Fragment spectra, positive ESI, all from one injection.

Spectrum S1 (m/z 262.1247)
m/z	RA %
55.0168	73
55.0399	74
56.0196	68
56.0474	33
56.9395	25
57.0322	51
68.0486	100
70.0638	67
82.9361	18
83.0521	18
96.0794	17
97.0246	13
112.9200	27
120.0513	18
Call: By mass alone: 70.0638 C4H8N+, 57.0322 C3H5O+, 55.0168 C3H3O+. Ranked ion formulas (unconfirmed): C15H20NOS+ (56% of fragment height). Eluted at 23 s.

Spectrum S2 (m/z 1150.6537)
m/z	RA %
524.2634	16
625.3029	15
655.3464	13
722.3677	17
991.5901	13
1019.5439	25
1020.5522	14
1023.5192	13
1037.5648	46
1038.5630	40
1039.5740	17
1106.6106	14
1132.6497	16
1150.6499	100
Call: Neutral losses: H2O to 1132.6497. Eluted at 136 s.

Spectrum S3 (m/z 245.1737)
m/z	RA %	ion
53.0381	22	C4H5+
55.0168	18	C3H3O+
55.0533	100	C4H7+
56.0559	14
57.0325	12	C3H5O+
67.0556	21	C5H7+
69.0687	8	C5H9+
77.0385	19	C6H5+
78.0437	11
79.0500	40
91.0543	19	C7H7+
191.0619	6
216.9931	8
Call: Ion formula probably C13H25O4+. Eluted at 140 s.

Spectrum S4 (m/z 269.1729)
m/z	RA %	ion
51.0221	5	C4H3+
55.0171	100	C3H3O+
55.0539	54	C4H7+
56.0207	9
56.0548	10
57.0669	5
58.0656	5
67.0545	19	C5H7+
68.9756	12
69.0355	6
69.0678	5
77.0380	12	C6H5+
80.0518	11
127.0525	7	C10H7+
Call: Ion C15H25O4+, likely [M+H]+ of C15H24O4; structure open. Eluted at 150 s.

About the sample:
Organism: Antarctic bacteria
Mass spectrometer: Agilent QTOF
Run details: medium: CGA
Project: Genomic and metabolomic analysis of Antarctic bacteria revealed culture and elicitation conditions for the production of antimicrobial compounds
